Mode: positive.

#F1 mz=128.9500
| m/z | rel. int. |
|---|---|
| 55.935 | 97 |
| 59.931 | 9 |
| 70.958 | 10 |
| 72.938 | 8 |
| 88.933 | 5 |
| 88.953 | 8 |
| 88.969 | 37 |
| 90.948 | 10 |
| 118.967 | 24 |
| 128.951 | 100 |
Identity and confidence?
Likely inorganic or metal-containing ion. RT 304 s.

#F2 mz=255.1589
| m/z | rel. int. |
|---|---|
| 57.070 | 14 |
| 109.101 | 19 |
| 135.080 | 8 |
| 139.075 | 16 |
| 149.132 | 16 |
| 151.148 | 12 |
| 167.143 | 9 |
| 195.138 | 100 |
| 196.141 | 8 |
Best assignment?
Likely formula C14H22O4 ([M+H]+, ion C14H23O4+). RT 286 s.
Peak assignments: 195.138 C12H19O2+ | 167.143 C11H19O+ | 151.148 C11H19+ | 149.132 C11H17+ | 139.075 C8H11O2+ | 135.080 C9H11O+ | 109.101 C8H13+ | 57.070 C4H9+

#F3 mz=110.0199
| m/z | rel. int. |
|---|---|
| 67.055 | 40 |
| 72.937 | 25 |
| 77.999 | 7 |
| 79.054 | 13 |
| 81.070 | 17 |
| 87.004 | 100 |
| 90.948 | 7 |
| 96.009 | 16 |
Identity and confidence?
Reads as magnesium adduct ion (MgC2H4N3O+). This scan alone may not settle the call. RT 292 s.

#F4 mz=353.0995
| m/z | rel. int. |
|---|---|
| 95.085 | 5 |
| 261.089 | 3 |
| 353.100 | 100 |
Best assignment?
Tentative composition C18H18NaO6+. This scan alone may not settle the call. RT 295 s.
Peak assignments: 353.100 C18H18NaO6+ precursor | 261.089 C16H14NaO2+ | 95.085 C7H11+

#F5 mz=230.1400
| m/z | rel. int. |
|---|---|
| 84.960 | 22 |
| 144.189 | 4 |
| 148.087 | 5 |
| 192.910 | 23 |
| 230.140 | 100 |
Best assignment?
Tentative composition C12H16N5+. This scan alone may not settle the call. RT 308 s.

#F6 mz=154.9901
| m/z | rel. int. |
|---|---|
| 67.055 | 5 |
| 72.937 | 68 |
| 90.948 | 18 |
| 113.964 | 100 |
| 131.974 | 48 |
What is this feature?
Likely inorganic or metal-containing ion. RT 302 s.

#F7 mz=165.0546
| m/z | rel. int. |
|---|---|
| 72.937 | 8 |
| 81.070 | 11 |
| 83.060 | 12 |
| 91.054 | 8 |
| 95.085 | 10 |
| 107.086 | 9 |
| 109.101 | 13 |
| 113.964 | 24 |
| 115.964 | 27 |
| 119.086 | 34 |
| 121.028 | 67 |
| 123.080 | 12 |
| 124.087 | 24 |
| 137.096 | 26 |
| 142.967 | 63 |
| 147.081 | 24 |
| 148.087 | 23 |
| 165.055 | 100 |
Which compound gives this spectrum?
Tentative composition C9H9O3+. Much of the strong signal is not assigned to this ion. RT 296 s.

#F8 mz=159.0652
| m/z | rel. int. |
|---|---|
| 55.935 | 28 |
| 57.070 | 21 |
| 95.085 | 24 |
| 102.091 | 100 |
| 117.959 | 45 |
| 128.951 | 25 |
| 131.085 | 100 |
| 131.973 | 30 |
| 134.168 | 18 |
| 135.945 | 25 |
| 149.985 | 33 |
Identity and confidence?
Likely inorganic or metal-containing ion. This scan alone may not settle the call. RT 296 s.

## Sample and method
Species: Homo sapiens
Acquired on: Q Exactive
Extract: ethanol-water (9:1)
Material: stool
Treatment: sleep restriction/sleep loss
Method: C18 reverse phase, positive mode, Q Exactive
Time: visit 2
Project: ONR Primary - Stool
